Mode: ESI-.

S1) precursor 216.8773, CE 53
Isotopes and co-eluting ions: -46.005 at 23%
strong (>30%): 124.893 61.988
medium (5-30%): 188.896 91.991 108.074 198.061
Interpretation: Reads as inorganic or metal-containing ion. Observed at 20.3 min.

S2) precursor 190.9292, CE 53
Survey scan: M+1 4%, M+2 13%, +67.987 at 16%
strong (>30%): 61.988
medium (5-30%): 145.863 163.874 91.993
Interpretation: Reads as inorganic or metal-containing ion. This scan alone may not settle the call. Observed at 20.3 min.

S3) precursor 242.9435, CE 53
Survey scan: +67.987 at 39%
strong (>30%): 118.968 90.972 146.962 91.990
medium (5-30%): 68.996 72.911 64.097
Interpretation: Reads as inorganic or metal-containing ion. Observed at 20.3 min.

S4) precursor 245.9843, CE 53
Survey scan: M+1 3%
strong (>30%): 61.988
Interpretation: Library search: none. Tentative formulas, best first: C4H9NO7PS-, score 0.22. Observed at 20.4 min.

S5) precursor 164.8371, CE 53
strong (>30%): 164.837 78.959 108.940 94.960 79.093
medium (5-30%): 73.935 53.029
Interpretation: Reads as inorganic or metal-containing ion. Observed at 20.4 min.

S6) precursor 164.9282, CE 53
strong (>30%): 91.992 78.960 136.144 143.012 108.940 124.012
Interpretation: Reads as inorganic or metal-containing ion. This scan alone may not settle the call. The spectrum may be mixed. Observed at 20.4 min.

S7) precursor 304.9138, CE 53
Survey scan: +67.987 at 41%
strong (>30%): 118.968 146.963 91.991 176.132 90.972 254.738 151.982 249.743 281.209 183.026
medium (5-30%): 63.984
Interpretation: Reads as inorganic or metal-containing ion. Observed at 20.5 min.

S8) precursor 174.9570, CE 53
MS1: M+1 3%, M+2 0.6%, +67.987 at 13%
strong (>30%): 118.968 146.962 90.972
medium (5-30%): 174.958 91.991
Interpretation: Probably not a sample metabolite as such: calcium adduct ion, CaC3H3O6-. Observed at 20.5 min.

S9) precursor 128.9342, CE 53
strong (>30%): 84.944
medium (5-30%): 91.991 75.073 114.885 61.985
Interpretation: Reads as inorganic or metal-containing ion. Observed at 20.5 min.

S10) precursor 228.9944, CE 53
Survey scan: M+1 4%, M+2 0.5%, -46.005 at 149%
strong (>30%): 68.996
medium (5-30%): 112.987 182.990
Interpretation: Tentative composition C4H3F6O4-. Observed at 20.6 min.
Peak assignments: 68.996 CF3- loss of C3H3F3O4; 182.990 C3HF6O2- loss of CH2O2

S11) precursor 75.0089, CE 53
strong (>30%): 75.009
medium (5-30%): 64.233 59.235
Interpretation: Tentative composition C2H3O3-. This scan alone may not settle the call. Observed at 20.6 min.

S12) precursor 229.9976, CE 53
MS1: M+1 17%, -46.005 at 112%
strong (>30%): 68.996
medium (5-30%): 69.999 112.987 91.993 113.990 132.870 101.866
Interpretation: Tentative composition C4H3F6O4-. What was isolated is the M+1 isotope of that ion. Observed at 20.6 min.

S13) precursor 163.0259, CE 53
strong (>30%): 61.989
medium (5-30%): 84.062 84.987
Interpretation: Tentative composition C6H3N4O2-. The spectrum may be mixed. Observed at 20.7 min.

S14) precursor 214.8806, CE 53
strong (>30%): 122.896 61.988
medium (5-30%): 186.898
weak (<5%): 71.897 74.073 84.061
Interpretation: Reads as inorganic or metal-containing ion. Observed at 20.7 min.

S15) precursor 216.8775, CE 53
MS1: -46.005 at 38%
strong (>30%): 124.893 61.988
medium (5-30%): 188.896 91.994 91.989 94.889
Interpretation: Reads as inorganic or metal-containing ion. Observed at 20.7 min.

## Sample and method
Source: Mus musculus
Acquired on: Thermo Q Exactive Orbitrap
Study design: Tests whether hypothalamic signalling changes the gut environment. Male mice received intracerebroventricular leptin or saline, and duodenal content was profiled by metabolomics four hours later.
Sample: time: 4 h after injection; dose: 3 µg per mouse; material: duodenum intestinal content; treatment: intracerebroventricular leptin; chromatography: HILIC; Merck SeQuant ZIC-HILIC (150 x 2.1 mm, 5 µm)
Data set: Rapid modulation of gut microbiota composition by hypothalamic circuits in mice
